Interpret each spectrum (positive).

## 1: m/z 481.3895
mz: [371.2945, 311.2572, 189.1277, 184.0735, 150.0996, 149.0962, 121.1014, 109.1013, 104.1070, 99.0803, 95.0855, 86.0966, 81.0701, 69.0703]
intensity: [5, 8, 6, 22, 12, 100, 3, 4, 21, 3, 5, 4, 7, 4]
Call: Small ions: 104.1070 C5H14NO+, 95.0855 C7H11+, 81.0701 C6H9+. It comes off at 308 s.

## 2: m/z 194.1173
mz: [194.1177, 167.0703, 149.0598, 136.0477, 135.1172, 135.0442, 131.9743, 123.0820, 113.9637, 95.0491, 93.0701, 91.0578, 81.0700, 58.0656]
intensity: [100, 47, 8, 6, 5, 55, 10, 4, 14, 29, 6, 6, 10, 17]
ann: ["precursor", null, "C9H9O2+ (loss of C2H7N)", null, "C10H15+ (loss of CHNO2)", "C8H7O2+ (loss of C3H9N)", null, null, null, "C6H7O+ (loss of C5H9NO)", "C7H9+ (loss of C4H7NO2)", null, "C6H9+ (loss of C5H7NO2)", "C3H8N+ (loss of C8H8O2)"]
Call: Ion C11H16NO2+, likely [M+H]+ of C11H15NO2; structure open. It comes off at 309 s.

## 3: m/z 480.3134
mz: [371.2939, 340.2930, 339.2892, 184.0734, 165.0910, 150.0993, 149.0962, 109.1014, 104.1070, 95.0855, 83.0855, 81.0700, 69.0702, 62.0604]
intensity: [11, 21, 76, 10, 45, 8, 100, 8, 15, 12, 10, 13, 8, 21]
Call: Small ions: 109.1014 C8H13+, 104.1070 C5H14NO+, 95.0855 C7H11+, 83.0855 C6H11+, 81.0700 C6H9+, 69.0702 C5H9+, 62.0604 C2H8NO+. It comes off at 313 s.

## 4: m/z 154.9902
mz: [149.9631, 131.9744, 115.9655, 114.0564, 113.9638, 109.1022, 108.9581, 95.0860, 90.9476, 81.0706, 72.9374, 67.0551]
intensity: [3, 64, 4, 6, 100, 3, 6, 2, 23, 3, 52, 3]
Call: Likely inorganic or metal-containing ion. It comes off at 314 s.

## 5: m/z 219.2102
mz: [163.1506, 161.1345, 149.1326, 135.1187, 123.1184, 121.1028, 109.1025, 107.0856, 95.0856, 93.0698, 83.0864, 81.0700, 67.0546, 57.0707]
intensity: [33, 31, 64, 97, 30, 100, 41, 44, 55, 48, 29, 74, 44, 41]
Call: Small ions: 149.1326 C11H17+, 107.0856 C8H11+, 95.0856 C7H11+, 93.0698 C7H9+, 83.0864 C6H11+, 81.0700 C6H9+, 67.0546 C5H7+, 57.0707 C4H9+. It comes off at 314 s.

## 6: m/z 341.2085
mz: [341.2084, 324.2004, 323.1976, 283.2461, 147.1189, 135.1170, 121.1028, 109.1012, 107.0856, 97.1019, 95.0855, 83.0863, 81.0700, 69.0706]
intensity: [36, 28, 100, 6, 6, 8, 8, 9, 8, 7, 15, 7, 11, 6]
ann: ["precursor", null, "C20H28NaO2+ (loss of H2O)", null, null, "C10H15+", null, "C8H13+", "C8H11+", "C7H13+", "C7H11+", "C6H11+", "C6H9+", "C5H9+"]
Call: Ion C20H30NaO3+, likely [M+Na]+ of C20H30O3; structure open. This scan alone may not settle the call. It comes off at 316 s.

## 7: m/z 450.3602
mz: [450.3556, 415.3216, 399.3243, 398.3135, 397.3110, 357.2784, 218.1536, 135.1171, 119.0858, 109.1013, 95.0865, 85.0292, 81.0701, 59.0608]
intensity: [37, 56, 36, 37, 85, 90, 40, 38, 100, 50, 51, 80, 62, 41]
ann: ["precursor", "C27H43O3+ (loss of H2O + NH3)", null, null, "C27H41O2+ (loss of 2 H2O + NH3)", "C24H37O2+ (loss of C3H11NO2)", "C14H20NO+", "C10H15+", "C9H11+", "C8H13+", "C7H11+", "C4H5O2+", "C6H9+", null]
Call: Tentative composition C27H48NO4+. It comes off at 317 s.

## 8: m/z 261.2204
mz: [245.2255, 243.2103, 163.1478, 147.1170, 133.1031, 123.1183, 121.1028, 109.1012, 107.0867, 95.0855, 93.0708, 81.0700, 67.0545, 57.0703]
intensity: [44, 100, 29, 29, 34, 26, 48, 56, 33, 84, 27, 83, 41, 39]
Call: Neutral losses: H2O to 243.2103. Ranked ion formulas (unconfirmed): C18H29O+ 0.92. Assuming C18H29O+: fragments: 243.2103 C18H27+, 163.1478 C12H19+, 147.1170 C11H15+, 109.1012 C8H13+, 107.0867 C8H11+, 95.0855 C7H11+, 93.0708 C7H9+, 81.0700 C6H9+, 67.0545 C5H7+, 57.0703 C4H9+. It comes off at 317 s.

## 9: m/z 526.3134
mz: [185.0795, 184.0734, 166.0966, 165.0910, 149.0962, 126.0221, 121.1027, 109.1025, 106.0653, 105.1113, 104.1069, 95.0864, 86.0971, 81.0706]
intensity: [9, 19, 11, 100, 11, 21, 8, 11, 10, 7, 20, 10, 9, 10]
ann: [null, "C5H15NO4P+", null, "C10H13O2+", "C10H13O+", null, null, "C8H13+", "C7H8N+", null, "C5H14NO+", "C7H11+", "C5H12N+", "C6H9+"]
Call: A weak lead: LPS 18:0, C24H48NO9P, [M+H]+. This scan alone may not settle the call. It comes off at 318 s.

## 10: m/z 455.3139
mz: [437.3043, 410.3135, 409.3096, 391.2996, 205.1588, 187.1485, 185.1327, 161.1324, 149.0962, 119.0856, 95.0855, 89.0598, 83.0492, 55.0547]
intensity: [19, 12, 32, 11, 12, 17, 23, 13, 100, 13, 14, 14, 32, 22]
ann: ["C29H41O3+ (loss of H2O)", null, "C28H41O2+ (loss of CH2O2)", "C28H39O+ (loss of CH2O2 + H2O)", "C14H21O+", "C14H19+", "C14H17+", "C12H17+", "C10H13O+", "C9H11+", "C7H11+", null, "C5H7O+", "C4H7+"]
Call: Ion C29H43O4+, likely [M+H]+ of C29H42O4; structure open. It comes off at 319 s.

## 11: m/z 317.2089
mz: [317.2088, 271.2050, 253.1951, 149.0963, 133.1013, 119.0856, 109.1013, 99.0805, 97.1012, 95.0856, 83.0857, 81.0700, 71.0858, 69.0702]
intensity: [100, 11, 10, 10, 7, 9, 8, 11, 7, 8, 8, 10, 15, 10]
ann: ["precursor", "C17H28NaO+ (loss of CH2O2)", null, "C10H13O+ (loss of C8H17NaO2)", "C10H13+ (loss of C8H17NaO3)", "C9H11+ (loss of C9H19NaO3)", "C8H13+", "C6H11O+", "C7H13+", "C7H11+", "C6H11+", "C6H9+", "C5H11+", "C5H9+"]
Call: A weak lead: FA 18:3;O, C18H30O3, [M+Na]+. Another ion of the same compound would help confirm this. It comes off at 319 s.

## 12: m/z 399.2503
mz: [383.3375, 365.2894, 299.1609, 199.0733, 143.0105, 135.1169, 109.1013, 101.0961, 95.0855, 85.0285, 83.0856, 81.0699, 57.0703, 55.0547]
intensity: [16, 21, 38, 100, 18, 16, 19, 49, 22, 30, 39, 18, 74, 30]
ann: [null, null, "C12H28O6P+ (loss of C6H12O)", "C6H16O5P+", "C2H8O5P+", "C10H15+", "C8H13+", "C6H13O+", "C7H11+", "C4H5O2+", "C6H11+", "C6H9+", "C4H9+", "C4H7+"]
Call: [M+H]+ of C18H39O7P; best candidate, uncertain: Tri(butoxyethyl)phosphate, CCCCOCCOP(=O)(OCCOCCCC)OCCOCCCC. It comes off at 320 s.
Possible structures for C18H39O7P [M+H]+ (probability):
  0.66 Tri(butoxyethyl)phosphate, CCCCOCCOP(=O)(OCCOCCCC)OCCOCCCC
  0.03 tris[2-(2-methylpropoxy)ethyl] phosphate, CC(C)COCCOP(=O)(OCCOCC(C)C)OCCOCC(C)C
  0.03 tris(2-butan-2-yloxyethyl) phosphate, CCC(C)OCCOP(=O)(OCCOC(C)CC)OCCOC(C)CC
  0.28 none of these

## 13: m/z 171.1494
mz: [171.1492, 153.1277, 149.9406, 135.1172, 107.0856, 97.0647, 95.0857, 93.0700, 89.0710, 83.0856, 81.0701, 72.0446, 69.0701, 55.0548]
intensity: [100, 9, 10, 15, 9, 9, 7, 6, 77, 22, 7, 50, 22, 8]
ann: ["precursor", null, null, null, "C8H11+ (loss of CH8N2O)", "C6H9O+ (loss of C3H10N2)", "C7H11+ (loss of C2H8N2O)", "C7H9+ (loss of C2H10N2O)", "C3H9N2O+ (loss of C6H10)", "C6H11+ (loss of C3H8N2O)", "C6H9+ (loss of C3H10N2O)", "C3H6NO+ (loss of C6H13N)", "C5H9+ (loss of C4H10N2O)", "C4H7+ (loss of C5H12N2O)"]
Call: [M+H]+ of C9H18N2O; best candidate, uncertain: 3-Cyclohexyl-1,1-dimethylurea, CN(C)C(=O)NC1CCCCC1. It comes off at 320 s.
Possible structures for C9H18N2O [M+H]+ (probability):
  0.58 3-Cyclohexyl-1,1-dimethylurea, CN(C)C(=O)NC1CCCCC1
  0.42 none of these

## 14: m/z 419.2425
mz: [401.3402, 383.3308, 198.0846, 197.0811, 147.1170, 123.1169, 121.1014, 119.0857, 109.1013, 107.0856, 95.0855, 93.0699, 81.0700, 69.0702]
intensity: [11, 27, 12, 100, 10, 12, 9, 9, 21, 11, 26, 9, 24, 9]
ann: [null, null, null, "C10H13O4+", "C11H15+", "C9H15+", "C9H13+", "C9H11+", "C8H13+", "C8H11+", "C7H11+", "C7H9+", "C6H9+", "C5H9+"]
Call: Ion C24H35O6+, likely [M+H]+ of C24H34O6; structure open. Class: Prenol lipids. It comes off at 322 s.

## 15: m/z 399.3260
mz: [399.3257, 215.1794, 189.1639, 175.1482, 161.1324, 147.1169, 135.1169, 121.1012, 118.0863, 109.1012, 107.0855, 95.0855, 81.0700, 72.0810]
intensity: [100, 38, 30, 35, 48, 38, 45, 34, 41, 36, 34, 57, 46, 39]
ann: ["precursor", "C16H23+ (loss of C11H20O2)", "C14H21+", "C13H19+", "C12H17+", "C11H15+", "C10H15+", "C9H13+", null, "C8H13+", "C8H11+", "C7H11+", "C6H9+", null]
Call: Ion C27H43O2+, likely [M+H-2H2O]+ of C27H46O4; structure open. Class: Steroids and steroid derivatives. It comes off at 323 s.
Possible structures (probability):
  0.21 3beta,7beta-Dihydroxy-5beta-cholestan-26-oic acid, CC(CCCC(C)C1CCC2C3C(O)CC4CC(O)CCC4(C)C3CCC12C)C(=O)O as [M+H-2H2O]+
  0.20 3-hydroxy-5-cholestenoic acid, CC(CCCC(C)C1CCC2C3CC=C4CC(O)CCC4(C)C3CCC12C)C(=O)O as [M+H-H2O]+
  0.59 none of these

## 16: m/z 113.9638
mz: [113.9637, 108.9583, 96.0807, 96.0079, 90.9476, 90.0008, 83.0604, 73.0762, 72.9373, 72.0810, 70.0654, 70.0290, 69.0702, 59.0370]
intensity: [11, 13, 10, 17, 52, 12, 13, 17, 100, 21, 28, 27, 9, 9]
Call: Reads as iron adduct ion (FeC2H4NO+). It comes off at 325 s.

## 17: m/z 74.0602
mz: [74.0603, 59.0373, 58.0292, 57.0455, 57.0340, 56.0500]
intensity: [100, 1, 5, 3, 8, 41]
ann: ["precursor", null, "C2H4NO+ (loss of CH4)", null, "C3H5O+ (loss of NH3)", "C3H6N+ (loss of H2O)"]
Call: Ion C3H8NO+, likely [M+H]+ of C3H7NO; structure open. It comes off at 325 s.
Possible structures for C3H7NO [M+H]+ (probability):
  0.42 Aminoacetone, CC(=O)CN
  0.06 Acetone oxime, CC(C)=NO
  0.03 N-Methylacetamide, CNC(C)=O
  0.03 3-Aminopropanal, NCCC=O
  0.46 none of these

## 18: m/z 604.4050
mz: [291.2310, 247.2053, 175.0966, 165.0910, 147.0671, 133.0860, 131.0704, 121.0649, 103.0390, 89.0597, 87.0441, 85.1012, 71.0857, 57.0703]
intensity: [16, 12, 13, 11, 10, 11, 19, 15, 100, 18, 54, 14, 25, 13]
ann: ["C19H31O2+", "C17H27O+", "C8H15O4+", "C10H13O2+", null, "C6H13O3+", "C6H11O3+", "C8H9O+", "C4H7O3+", "C4H9O2+", "C4H7O2+", "C6H13+", "C5H11+", "C4H9+"]
Call: [M+NH4]+ of C31H54O10; a weak lead is CCCCCCCCCc1ccc(OCCOCCOCCOCCOCCOCCOCCOCC(=O)O)cc1 or something close to it. Class: Phenol ethers. It comes off at 326 s.
Possible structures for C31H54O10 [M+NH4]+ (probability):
  0.39 CCCCCCCCCc1ccc(OCCOCCOCCOCCOCCOCCOCCOCC(=O)O)cc1
  0.05 CCC(C)CCC(CC)c1ccc(OCCOCCOCCOCCOCCOCCOCCOCC(=O)O)cc1
  0.03 CCCCCCC(C)(C)c1ccc(OCCOCCOCCOCCOCCOCCOCCOCC(=O)O)cc1 (in silico)
  0.53 none of these

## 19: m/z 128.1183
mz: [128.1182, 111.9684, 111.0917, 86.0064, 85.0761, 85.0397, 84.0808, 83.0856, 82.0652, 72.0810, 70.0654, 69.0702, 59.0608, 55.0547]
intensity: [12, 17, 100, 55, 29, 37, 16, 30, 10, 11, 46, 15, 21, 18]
ann: ["precursor", null, "C6H11N2+ (loss of NH3)", null, "C4H9N2+ (loss of C2H5N)", null, "C5H10N+ (loss of CH4N2)", null, "C5H8N+ (loss of CH6N2)", "C4H10N+ (loss of C2H4N2)", "C4H8N+ (loss of C2H6N2)", "C5H9+ (loss of CH5N3)", "C2H7N2+ (loss of C4H7N)", "C4H7+ (loss of C2H7N3)"]
Call: Ion C6H14N3+, likely [M+H]+ of C6H13N3; structure open. It comes off at 327 s.

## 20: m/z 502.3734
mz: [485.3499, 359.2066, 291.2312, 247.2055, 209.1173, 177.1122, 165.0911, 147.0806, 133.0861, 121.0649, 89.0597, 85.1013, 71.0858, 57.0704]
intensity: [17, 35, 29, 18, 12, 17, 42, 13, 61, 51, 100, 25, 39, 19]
ann: ["C27H49O7+ (loss of NH3)", "C18H31O7+ (loss of C9H21N)", null, "C17H27O+", "C12H17O3+", null, "C10H13O2+", "C10H11O+", null, "C8H9O+", null, "C6H13+", "C5H11+", "C4H9+"]
Call: [M+NH4]+ of C27H48O7; a weak lead is CCCCCCCCCc1ccc(OCCOCCOCCOCCOCCOCCO)cc1 or something close to it. Class: Benzene and substituted derivatives. It comes off at 327 s.
Possible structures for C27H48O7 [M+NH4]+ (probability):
  0.21 CCCCCCC(C)(C)c1ccc(OCCOCCOCCOCCOCCOCCO)cc1
  0.14 CCCCCCCCCc1ccc(OCCOCCOCCOCCOCCOCCO)cc1
  0.65 none of these

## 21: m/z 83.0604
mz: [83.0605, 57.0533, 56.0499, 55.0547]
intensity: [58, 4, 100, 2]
ann: ["precursor", null, "C3H6N+ (loss of HCN)", null]
Call: Ion C4H7N2+, likely [M+H]+ of C4H6N2; structure open. It comes off at 328 s.
Possible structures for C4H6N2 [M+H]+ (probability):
  0.29 Fomepizole, Cc1cn[nH]c1
  0.08 4-methylimidazole, Cc1cnc[nH]1
  0.08 1-Methylimidazole, Cn1ccnc1
  0.04 2-Methylimidazole, Cc1ncc[nH]1
  0.51 none of these

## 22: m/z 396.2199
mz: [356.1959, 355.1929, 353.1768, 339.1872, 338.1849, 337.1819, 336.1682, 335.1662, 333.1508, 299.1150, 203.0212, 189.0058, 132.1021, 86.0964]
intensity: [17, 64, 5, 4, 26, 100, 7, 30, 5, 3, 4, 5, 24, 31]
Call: Ranked ion formulas (unconfirmed): C21H34NO4S+ 0.73. The first would be C21H33NO4S as [M+H]+. Assuming C21H34NO4S+: main product ions: 355.1929 C19H31O4S+, 353.1768 C19H29O4S+, 337.1819 C19H29O3S+, 335.1662 C19H27O3S+, 333.1508 C19H25O3S+, 132.1021 C6H14NO2+, 86.0964 C5H12N+. It comes off at 328 s.

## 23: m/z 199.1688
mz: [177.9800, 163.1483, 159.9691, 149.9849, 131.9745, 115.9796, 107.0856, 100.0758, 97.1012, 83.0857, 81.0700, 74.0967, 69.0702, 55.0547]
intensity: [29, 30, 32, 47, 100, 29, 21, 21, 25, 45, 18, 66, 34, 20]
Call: Ion C12H23O2+, likely [M+H]+ of C12H22O2; structure open. Some main peaks are unassigned, so the spectrum may be mixed. It comes off at 330 s.

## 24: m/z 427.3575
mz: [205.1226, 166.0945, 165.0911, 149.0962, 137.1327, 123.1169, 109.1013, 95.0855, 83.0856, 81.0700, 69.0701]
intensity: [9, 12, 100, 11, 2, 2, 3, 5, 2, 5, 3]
ann: ["C13H17O2+", null, "C10H13O2+", "C10H13O+", null, null, null, "C7H11+", null, "C6H9+", null]
Call: Ion C29H47O2+, likely [M+H]+ of C29H46O2; structure open. Class: Prenol lipids. It comes off at 330 s.
Possible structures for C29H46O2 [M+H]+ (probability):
  0.46 CC(C)=CCCC(C)=CCCC(C)CCCC1(C)CCc2c(C)c(O)c(C)c(C)c2O1
  0.06 CC(C)=CCCC(C)=CCCC(C)=CCCC(C)CCc1c(C)c(O)c(C)c(C)c1O
  0.48 none of these

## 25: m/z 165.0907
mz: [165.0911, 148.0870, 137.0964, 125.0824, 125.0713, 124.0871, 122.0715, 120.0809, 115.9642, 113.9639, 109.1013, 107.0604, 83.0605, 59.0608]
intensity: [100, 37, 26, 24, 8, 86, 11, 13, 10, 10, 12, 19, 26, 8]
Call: Neutral losses: CO to 137.0964. Small ions: 120.0809 C8H10N+, 109.1013 C8H13+, 107.0604 C6H7N2+, 59.0608 C2H7N2+. It comes off at 331 s.

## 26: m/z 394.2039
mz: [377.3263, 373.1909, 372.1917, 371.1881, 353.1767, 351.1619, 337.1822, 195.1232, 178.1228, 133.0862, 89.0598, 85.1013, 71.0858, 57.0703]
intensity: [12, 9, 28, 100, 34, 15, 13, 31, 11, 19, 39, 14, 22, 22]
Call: Small ions: 89.0598 C4H9O2+, 85.1013 C6H13+, 71.0858 C5H11+, 57.0703 C4H9+. It comes off at 332 s.

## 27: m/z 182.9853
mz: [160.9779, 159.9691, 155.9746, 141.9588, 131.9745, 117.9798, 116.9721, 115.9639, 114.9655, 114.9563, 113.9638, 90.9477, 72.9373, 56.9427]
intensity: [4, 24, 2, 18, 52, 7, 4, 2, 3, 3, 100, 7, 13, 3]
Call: Likely inorganic or metal-containing ion. It comes off at 333 s.

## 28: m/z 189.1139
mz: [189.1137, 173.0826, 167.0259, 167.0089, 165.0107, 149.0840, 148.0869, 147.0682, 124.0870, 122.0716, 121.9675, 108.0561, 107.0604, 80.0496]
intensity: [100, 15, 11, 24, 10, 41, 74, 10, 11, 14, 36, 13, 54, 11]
ann: ["precursor", "C9H9N4+ (loss of CH4)", null, null, null, null, "C8H10N3+ (loss of C2H3N)", null, "C6H10N3+ (loss of C4H3N)", "C6H8N3+ (loss of C4H5N)", null, "C5H6N3+ (loss of C5H7N)", "C6H7N2+ (loss of C4H6N2)", "C5H6N+ (loss of C5H7N3)"]
Call: Tentative composition C10H13N4+. It comes off at 333 s.

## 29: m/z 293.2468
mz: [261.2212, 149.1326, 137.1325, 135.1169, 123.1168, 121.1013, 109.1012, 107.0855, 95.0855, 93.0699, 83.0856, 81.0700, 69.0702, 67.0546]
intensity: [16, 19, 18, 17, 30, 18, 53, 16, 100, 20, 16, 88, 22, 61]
ann: ["C18H29O+ (loss of CH4O)", "C11H17+ (loss of C8H16O2)", "C10H17+ (loss of C9H16O2)", "C10H15+ (loss of C9H18O2)", "C9H15+ (loss of C10H18O2)", "C9H13+ (loss of C10H20O2)", "C8H13+ (loss of C11H20O2)", "C8H11+ (loss of C11H22O2)", "C7H11+ (loss of C12H22O2)", "C7H9+", "C6H11+", "C6H9+", "C5H9+", "C5H7+"]
Call: A weak lead: FA 18:3 methyl ester, C19H32O2, [M+H]+. It comes off at 334 s.

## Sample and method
Source: Mus musculus
Mass spectrometer: Q-Exactive
Preparation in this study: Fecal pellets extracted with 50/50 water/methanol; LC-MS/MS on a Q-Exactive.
Sample: latitude and longitude as deposited: 32.84 N, 117.26 W; extract: 50/50 water/methanol; dose: 8 weeks; time: collection 10; genotype: LDLR knockout; setting: In chamber; material: feces; cage: 2; medium: high-fat diet; treatment: intermittent hypoxia (IHH)
Dataset: Mouse Fecal Metabolites
Tags: Mouse, Fecal, Feces
